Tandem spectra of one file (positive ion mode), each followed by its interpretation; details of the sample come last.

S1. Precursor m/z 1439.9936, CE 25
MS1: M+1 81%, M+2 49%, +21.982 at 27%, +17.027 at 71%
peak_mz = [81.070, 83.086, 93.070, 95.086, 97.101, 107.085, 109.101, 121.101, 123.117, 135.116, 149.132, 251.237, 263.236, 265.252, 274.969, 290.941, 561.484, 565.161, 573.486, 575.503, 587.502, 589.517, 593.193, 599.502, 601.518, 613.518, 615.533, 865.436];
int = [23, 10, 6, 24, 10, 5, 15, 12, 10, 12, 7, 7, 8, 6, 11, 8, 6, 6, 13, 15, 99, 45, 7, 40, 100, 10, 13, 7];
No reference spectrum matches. No confident formula. Small ions: 149.132 C11H17+, 135.116 C10H15+, 123.117 C9H15+, 121.101 C9H13+, 109.101 C8H13+, 107.085 C8H11+, 97.101 C7H13+, 95.086 C7H11+, 93.070 C7H9+, 83.086 C6H11+, 81.070 C6H9+. Retention 16.3 min.

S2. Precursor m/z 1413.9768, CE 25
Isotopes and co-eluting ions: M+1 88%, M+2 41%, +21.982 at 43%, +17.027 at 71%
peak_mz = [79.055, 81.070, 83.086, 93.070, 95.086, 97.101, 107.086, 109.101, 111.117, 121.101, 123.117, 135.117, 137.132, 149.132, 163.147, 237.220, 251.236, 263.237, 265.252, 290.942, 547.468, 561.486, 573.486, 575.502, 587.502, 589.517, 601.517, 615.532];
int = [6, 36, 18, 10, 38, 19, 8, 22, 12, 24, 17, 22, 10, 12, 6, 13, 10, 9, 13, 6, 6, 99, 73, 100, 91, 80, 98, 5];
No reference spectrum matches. No confident formula. Small ions: 149.132 C11H17+, 137.132 C10H17+, 135.117 C10H15+, 123.117 C9H15+, 121.101 C9H13+, 111.117 C8H15+, 109.101 C8H13+, 107.086 C8H11+, 97.101 C7H13+, 95.086 C7H11+, 93.070 C7H9+, 83.086 C6H11+, 81.070 C6H9+. Retention 16.3 min.

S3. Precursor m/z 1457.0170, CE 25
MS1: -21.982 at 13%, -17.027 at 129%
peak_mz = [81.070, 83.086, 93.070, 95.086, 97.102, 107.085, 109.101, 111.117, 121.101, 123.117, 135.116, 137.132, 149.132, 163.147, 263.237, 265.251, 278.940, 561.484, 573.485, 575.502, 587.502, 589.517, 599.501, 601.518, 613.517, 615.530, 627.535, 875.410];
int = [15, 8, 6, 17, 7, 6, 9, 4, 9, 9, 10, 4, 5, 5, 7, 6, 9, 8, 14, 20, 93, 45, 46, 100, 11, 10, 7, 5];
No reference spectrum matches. No confident formula. Small ions: 135.116 C10H15+, 123.117 C9H15+, 121.101 C9H13+, 109.101 C8H13+, 107.085 C8H11+, 97.102 C7H13+, 95.086 C7H11+, 93.070 C7H9+, 83.086 C6H11+, 81.070 C6H9+. Retention 16.3 min.

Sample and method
Source: Homo sapiens
Acquired on: ABI Sciex 6600 TripleTOF
Study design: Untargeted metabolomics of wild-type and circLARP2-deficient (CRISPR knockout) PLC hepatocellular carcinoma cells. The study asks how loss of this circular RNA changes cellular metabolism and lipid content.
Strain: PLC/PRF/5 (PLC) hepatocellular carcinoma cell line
Genotype: wild type
Material: Cultured cells
Sample metadata: chromatography: HILIC; ACQUITY UPLC BEH Amide (100 x 2.1mm,1.7um)
Study: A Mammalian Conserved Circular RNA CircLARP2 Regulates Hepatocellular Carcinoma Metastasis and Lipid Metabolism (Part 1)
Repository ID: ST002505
